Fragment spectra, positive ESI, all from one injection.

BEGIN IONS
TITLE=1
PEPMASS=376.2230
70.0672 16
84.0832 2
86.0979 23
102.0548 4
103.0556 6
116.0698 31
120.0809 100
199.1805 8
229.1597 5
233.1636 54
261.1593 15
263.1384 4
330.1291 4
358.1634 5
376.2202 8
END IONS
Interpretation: Tentatively Leu-Phe-Pro, CC(C)CC(N)C(=O)NC(Cc1ccccc1)C(=O)N1CCCC1C(=O)O or a related isomer (C20H29N3O4, [M+H]+). Observed at 10.7 min.
Possible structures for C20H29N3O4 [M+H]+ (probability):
- Leu-Phe-Pro, CC(C)CC(N)C(=O)NC(Cc1ccccc1)C(=O)N1CCCC1C(=O)O 23%
- Ile-Phe-Pro, CCC(C)C(N)C(=O)NC(Cc1ccccc1)C(=O)N1CCCC1C(=O)O 9%
- Phe-Leu-Pro, CC(C)CC(NC(=O)C(N)Cc1ccccc1)C(=O)N1CCCC1C(=O)O 4%
- Phe-Ile-Pro, CCC(C)C(NC(=O)C(N)Cc1ccccc1)C(=O)N1CCCC1C(=O)O 4%
- something else 60%
Assigned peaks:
- 376.2202: precursor
- 261.1593: C15H21N2O2+
- 229.1597: C16H21O+
- 199.1805: C11H23N2O+
- 120.0809: C8H10N+
- 116.0698: C5H10NO2+
- 103.0556: C8H7+
- 102.0548: C4H8NO2+

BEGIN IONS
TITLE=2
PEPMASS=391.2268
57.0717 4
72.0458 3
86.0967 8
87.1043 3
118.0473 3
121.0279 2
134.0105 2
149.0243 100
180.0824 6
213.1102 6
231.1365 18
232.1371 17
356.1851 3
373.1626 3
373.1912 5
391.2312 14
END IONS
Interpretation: Ion C17H32N3O7+, likely [M+H]+ of C17H31N3O7; structure open. The selected precursor is its M+1 isotope peak. Observed at 10.7 min.

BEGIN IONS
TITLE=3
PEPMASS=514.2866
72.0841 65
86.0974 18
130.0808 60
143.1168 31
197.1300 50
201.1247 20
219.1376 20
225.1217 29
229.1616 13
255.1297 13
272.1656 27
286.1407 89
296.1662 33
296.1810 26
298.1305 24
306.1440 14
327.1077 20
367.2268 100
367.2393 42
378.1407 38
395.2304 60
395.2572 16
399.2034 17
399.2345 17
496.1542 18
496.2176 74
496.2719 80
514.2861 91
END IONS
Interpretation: Small ions: 86.0974 C5H12N+. Observed at 10.7 min.

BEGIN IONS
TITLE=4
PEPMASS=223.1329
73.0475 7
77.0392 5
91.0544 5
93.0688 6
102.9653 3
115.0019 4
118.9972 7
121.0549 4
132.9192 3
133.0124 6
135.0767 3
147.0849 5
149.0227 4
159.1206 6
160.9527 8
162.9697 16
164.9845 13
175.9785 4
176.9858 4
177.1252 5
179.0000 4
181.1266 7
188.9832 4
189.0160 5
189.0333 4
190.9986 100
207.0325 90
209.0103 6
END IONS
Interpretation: Ion formula probably C13H19O3+. The call may need more than this one scan. Much of the strong signal is not assigned to this ion. Observed at 10.8 min.

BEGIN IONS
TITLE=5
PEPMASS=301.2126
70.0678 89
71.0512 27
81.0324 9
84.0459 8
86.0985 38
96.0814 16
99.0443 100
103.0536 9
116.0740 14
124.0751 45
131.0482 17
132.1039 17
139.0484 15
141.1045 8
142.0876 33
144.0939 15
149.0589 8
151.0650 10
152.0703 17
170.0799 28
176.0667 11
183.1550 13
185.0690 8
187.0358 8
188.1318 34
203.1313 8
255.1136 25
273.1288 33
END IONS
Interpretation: Small ions: 142.0876 C7H12NO2+, 96.0814 C6H10N+. Observed at 10.8 min.

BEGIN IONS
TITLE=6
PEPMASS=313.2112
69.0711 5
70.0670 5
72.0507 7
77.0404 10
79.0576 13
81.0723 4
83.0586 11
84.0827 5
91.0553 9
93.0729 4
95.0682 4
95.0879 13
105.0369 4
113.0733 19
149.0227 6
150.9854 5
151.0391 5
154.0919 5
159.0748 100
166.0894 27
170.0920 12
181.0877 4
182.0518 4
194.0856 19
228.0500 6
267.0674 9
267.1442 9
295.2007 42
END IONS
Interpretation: Losses from the precursor: H2O to 295.2007. Small ions: 91.0553 C7H7+, 69.0711 C5H9+. Observed at 10.8 min.

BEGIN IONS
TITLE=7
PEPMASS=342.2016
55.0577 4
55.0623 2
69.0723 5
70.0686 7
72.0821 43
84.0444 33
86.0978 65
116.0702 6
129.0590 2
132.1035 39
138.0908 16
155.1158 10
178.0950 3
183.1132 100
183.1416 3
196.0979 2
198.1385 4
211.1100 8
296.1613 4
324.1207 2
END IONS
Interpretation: Ion C16H28N3O5+, likely [M+H]+ of C16H27N3O5; structure open. Observed at 10.8 min.
Possible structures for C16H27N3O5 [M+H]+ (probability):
- CC(C)CC(NC(=O)C(NC(=O)C1CCC(=O)N1)C(C)C)C(=O)O (in silico) 9%
- CCC(C)C(NC(=O)C(NC(=O)C1CCC(=O)N1)C(C)C)C(=O)O (in silico) 4%
- something else 87%
Assigned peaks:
- 183.1132: C9H15N2O2+
- 138.0908: C8H12NO+
- 116.0702: C5H10NO2+
- 86.0978: C5H12N+
- 84.0444: C4H6NO+

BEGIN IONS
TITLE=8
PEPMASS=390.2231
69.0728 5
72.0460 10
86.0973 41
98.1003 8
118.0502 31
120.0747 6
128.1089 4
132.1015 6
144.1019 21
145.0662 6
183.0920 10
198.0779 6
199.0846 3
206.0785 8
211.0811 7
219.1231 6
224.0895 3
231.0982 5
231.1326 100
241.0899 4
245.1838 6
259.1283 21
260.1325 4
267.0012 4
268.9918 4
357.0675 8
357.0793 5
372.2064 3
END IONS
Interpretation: Ion C17H32N3O7+, likely [M+H]+ of C17H31N3O7; structure open. Observed at 10.8 min.
Assigned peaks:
- 259.1283: C11H19N2O5+
- 231.0982: C9H15N2O5+
- 219.1231: C10H19O5+
- 211.0811: C7H15O7+
- 206.0785: C6H12N3O5+
- 198.0779: C9H12NO4+
- 183.0920: C12H11N2+
- 145.0662: C10H9O+
- 144.1019: C7H14NO2+
- 132.1015: C6H14NO2+
- 118.0502: C4H8NO3+
- 86.0973: C5H12N+

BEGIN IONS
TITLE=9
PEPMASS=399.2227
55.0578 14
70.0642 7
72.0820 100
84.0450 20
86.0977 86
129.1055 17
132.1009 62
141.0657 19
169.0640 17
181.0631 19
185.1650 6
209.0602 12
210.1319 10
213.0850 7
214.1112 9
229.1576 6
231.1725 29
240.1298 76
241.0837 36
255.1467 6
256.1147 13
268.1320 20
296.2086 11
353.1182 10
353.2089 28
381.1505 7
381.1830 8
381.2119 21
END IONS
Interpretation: Ion C18H31N4O6+, likely [M+H]+ of C18H30N4O6; structure open. Observed at 10.8 min.
Assigned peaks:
- 381.2119: C18H29N4O5+
- 255.1467: C11H19N4O3+
- 241.0837: C10H13N2O5+
- 231.1725: C11H23N2O3+
- 213.0850: C4H13N4O6+
- 209.0602: C14H9O2+
- 185.1650: C10H21N2O+
- 181.0631: C11H7N3+•
- 141.0657: C6H9N2O2+
- 86.0977: C5H12N+
- 84.0450: C4H6NO+
- 72.0820: C4H10N+
- 70.0642: C4H8N+

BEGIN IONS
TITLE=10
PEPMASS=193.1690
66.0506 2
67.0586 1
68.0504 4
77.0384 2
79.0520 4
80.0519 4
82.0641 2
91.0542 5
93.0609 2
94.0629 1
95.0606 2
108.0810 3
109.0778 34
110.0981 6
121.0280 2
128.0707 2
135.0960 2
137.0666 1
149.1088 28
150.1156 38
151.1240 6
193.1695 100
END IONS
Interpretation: Ion C12H21N2+, likely [M+H]+ of C12H20N2; structure open. Observed at 10.8 min.
Possible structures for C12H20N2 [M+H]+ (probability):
- CC(C)Cc1nc2c([nH]1)CC(C)CC2 25%
- 2-butyl-6-methyl-4,5,6,7-tetrahydro-1H-benzimidazole, CCCCc1nc2c([nH]1)CC(C)CC2 15%
- CC(C)Cc1nc2c([nH]1)CCCC2C 3%
- something else 57%
Assigned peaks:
- 193.1695: precursor
- 151.1240: C9H15N2+
- 150.1156: C9H14N2+•
- 149.1088: C9H13N2+
- 108.0810: C7H10N+
- 95.0606: C5H7N2+
- 91.0542: C7H7+
- 77.0384: C6H5+
- 68.0504: C4H6N+

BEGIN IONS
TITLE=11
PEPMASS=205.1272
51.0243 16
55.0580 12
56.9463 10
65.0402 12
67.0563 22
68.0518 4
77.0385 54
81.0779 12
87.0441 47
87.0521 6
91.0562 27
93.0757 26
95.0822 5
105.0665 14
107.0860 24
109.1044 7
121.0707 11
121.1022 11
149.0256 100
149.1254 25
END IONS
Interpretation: Small ions: 87.0441 C4H7O2+. Observed at 10.8 min.

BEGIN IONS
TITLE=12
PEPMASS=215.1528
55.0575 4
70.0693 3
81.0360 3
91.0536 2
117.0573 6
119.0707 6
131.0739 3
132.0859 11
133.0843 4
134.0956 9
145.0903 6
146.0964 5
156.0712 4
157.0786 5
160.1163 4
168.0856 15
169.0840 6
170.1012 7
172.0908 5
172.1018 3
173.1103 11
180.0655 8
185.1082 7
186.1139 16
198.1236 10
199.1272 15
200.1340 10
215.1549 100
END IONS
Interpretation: Small ions: 146.0964 C10H12N+. Observed at 10.8 min.

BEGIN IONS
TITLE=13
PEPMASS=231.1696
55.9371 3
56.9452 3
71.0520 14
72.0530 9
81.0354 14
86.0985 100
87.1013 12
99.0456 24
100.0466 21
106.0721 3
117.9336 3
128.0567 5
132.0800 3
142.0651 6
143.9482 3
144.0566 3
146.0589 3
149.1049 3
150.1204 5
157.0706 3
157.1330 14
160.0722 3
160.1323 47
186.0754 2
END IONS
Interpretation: Ion formula C11H23N2O3+; adduct and structure open. A better scan would help confirm this. Much of the strong signal is not assigned to this ion. Observed at 10.8 min.

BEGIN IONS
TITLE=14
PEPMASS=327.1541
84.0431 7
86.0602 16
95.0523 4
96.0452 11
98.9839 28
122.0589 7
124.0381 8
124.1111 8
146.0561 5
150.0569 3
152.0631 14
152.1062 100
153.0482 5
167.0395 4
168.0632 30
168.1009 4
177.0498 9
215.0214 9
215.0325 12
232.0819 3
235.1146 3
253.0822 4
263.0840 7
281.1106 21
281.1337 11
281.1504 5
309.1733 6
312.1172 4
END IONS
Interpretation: Small ions: 96.0452 C5H6NO+, 86.0602 C4H8NO+. Observed at 10.8 min.

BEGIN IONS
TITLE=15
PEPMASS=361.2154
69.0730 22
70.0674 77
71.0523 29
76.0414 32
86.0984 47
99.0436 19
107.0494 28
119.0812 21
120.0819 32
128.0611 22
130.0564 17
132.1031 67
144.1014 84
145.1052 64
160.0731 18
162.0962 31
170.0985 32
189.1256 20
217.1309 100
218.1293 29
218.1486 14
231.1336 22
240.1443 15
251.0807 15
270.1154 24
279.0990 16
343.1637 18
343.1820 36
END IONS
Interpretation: Ion formula C16H30N3O6+; adduct and structure open. The selected precursor is its M+1 isotope peak. Observed at 10.8 min.

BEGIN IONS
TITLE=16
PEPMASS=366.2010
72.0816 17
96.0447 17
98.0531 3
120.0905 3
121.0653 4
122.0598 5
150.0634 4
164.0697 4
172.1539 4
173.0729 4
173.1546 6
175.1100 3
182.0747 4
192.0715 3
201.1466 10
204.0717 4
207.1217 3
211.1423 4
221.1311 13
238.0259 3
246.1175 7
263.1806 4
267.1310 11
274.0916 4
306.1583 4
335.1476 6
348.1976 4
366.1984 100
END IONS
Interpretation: Small ions: 72.0816 C4H10N+. Observed at 10.8 min.

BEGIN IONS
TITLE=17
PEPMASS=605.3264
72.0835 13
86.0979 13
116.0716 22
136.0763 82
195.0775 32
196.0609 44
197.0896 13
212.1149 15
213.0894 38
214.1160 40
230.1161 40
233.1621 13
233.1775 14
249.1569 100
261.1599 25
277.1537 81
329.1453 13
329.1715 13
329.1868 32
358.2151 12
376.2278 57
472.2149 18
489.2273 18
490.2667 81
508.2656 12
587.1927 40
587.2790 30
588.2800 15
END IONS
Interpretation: Ion formula probably C29H45N6O8+. Observed at 10.8 min.
Assigned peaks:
- 508.2656: C25H38N3O8+
- 490.2667: C24H36N5O6+
- 472.2149: C27H28N4O4+•
- 376.2278: C25H30NO2+
- 329.1868: C19H25N2O3+
- 329.1453: C13H21N4O6+
- 261.1599: C15H21N2O2+
- 249.1569: C9H21N4O4+
- 233.1775: C13H21N4+
- 233.1621: C9H21N4O3+
- 213.0894: C10H9N6+
- 195.0775: C9H11N2O3+
- 136.0763: C8H10NO+
- 116.0716: C5H10NO2+

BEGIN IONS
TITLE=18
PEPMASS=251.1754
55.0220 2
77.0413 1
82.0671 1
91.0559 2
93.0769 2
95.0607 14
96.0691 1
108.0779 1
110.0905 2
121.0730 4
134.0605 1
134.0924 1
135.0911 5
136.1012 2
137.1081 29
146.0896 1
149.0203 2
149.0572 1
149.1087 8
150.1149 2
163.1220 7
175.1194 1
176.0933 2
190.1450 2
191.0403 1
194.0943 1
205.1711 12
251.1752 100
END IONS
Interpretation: Losses from the precursor: CH2O2 to 205.1711. Formula candidates: C14H23N2O2+ (49% of fragment height). The first would be C14H22N2O2 as [M+H]+. Under C14H23N2O2+: assigned ions: 205.1711 C13H21N2+, 149.1087 C9H13N2+, 137.1081 C8H13N2+, 135.0911 C8H11N2+, 95.0607 C5H7N2+. Observed at 10.8 min.

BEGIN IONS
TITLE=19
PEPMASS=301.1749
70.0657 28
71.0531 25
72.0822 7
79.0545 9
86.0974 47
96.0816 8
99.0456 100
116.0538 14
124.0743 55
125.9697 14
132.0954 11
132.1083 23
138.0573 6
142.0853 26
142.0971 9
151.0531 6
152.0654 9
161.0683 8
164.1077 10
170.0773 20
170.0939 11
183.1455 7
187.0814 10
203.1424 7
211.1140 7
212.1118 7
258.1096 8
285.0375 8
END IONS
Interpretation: Ion formula probably C18H25N2S+. A better scan would help confirm this. Much of the strong signal is not assigned to this ion. Observed at 10.8 min.

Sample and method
Source given for the study: vinegar
Acquired on: Agilent 5977B,  TripleTOF5600
This injection: material: commercial vinegar
Project: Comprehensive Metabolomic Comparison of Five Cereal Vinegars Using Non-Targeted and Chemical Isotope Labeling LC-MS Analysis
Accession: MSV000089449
